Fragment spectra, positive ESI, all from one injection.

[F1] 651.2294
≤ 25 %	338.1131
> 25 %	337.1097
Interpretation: Formula candidates: C31H39O15+ 0.23. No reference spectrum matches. Retention time: 9.0 min.

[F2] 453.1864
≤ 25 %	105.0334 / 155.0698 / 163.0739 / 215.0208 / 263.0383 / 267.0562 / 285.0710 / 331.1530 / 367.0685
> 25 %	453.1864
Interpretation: Tentative composition C24H30NaO7+. Retention time: 6.8 min.
Assigned peaks: 105.0334 C7H5O+; 215.0208 C8H7O7+; 285.0710 C14H14NaO5+; 453.1864 C24H30NaO7+ precursor
Candidates for C24H30O7 [M+Na]+, with the chance of each: CC(COCCOCCOCC(C)OC(=O)c1ccccc1)OC(=O)c1ccccc1: 0.26; O=C(OCCCOCCOCCOCCCOC(=O)c1ccccc1)c1ccccc1 (in silico): 0.03; something else: 0.71

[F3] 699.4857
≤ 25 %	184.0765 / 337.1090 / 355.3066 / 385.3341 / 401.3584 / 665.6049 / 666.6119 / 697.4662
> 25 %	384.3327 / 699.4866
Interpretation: Tentative composition C38H69NO8P+. What was isolated is the M+1 isotope of that ion. Retention time: 9.1 min.

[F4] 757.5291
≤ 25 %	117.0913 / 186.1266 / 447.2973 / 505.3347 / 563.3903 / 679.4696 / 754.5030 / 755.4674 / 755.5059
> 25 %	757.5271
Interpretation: Tentative composition C42H75N2NaO6P+. This ion alone may not settle the call. Retention time: 9.3 min.

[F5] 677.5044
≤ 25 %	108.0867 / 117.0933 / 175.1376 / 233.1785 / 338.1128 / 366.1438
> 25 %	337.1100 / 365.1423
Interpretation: Tentative composition C37H70N2NaO7+. A better scan would help confirm this. Retention time: 9.0 min.

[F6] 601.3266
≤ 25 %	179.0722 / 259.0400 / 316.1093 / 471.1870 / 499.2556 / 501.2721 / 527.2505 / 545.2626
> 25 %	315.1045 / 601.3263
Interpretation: Losses from the precursor: C4H8 to 545.2626. Formula candidates: C30H49O12+ 0.09. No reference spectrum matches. Retention time: 8.2 min.

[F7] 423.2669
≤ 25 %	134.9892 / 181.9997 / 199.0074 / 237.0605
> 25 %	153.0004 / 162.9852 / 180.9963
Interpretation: Formula candidates: C23H39N2O3S+ 0.17. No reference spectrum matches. Retention time: 7.5 min.

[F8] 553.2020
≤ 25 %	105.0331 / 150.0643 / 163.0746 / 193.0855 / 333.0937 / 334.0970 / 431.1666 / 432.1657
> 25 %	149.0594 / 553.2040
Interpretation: Likely formula C28H34O10 ([M+Na]+, ion C28H34NaO10+). A better scan would help confirm this. Retention time: 6.8 min.
Candidates for C28H34O10 [M+Na]+, with the chance of each: bis[2-(2-benzoyloxyethoxy)ethyl] hexanedioate, O=C(CCCCC(=O)OCCOCCOC(=O)c1ccccc1)OCCOCCOC(=O)c1ccccc1: 0.26; something else: 0.74

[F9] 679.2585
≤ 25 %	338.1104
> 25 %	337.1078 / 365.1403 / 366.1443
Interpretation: Formula candidates: C31H44NaO15+ 0.10. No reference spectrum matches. Retention time: 9.3 min.

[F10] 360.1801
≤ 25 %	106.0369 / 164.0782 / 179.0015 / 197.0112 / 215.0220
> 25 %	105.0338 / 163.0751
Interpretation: Tentatively Di(propylene glycol) dibenzoate, CC(COCC(C)OC(=O)c1ccccc1)OC(=O)c1ccccc1 (C20H22O5, [M+NH4]+). Likely class: Benzene and substituted derivatives. Retention time: 6.7 min.
Assigned peaks: 105.0338 C7H5O+; 163.0751 C10H11O2+
Candidates for C20H22O5 [M+NH4]+, with the chance of each: Di(propylene glycol) dibenzoate, CC(COCC(C)OC(=O)c1ccccc1)OC(=O)c1ccccc1: 0.62; 2-(2-benzoyloxypropoxy)propyl benzoate, CC(COC(=O)c1ccccc1)OCC(C)OC(=O)c1ccccc1: 0.14; 2-(1-benzoyloxypropan-2-yloxy)propyl benzoate, CC(COC(=O)c1ccccc1)OC(C)COC(=O)c1ccccc1: 0.06; 3-(3-benzoyloxypropoxy)propyl benzoate, O=C(OCCCOCCCOC(=O)c1ccccc1)c1ccccc1: 0.04; something else: 0.14

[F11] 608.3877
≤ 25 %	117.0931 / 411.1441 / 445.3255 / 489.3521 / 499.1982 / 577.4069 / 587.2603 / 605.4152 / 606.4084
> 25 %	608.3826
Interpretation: Small ions: 117.0931 C6H13O2+. Formula: undetermined. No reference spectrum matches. Retention time: 8.4 min.

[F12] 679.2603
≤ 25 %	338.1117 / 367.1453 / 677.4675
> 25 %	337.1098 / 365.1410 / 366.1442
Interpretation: Formula candidates: C33H43O15+ 0.36. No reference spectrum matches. Retention time: 9.4 min.

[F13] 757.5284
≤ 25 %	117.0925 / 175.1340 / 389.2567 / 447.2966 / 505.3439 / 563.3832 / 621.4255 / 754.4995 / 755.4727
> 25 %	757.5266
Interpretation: Tentative composition C42H75N2NaO6P+. This ion alone may not settle the call. Retention time: 9.4 min.
Assigned peaks: 117.0925 C6H13O2+; 175.1340 C9H19O3+; 757.5266 C42H75N2NaO6P+ precursor

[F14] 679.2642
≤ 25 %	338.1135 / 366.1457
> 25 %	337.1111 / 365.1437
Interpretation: Formula candidates: C33H43O15+ 0.24. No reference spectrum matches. Retention time: 8.8 min.

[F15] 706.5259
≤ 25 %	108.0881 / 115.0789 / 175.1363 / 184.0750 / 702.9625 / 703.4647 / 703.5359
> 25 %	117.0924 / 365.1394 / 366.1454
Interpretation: Formula: undetermined. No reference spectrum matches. Retention time: 9.1 min.

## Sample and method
Source: Homo sapiens
Mass spectrometer: maXis
Preparation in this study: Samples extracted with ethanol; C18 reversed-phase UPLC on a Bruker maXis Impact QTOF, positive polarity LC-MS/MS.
Clinical group: healthy late preterm infant
Method: C18 RP-UPLC maXis Impact positive mode
Material: skin swab
Tags: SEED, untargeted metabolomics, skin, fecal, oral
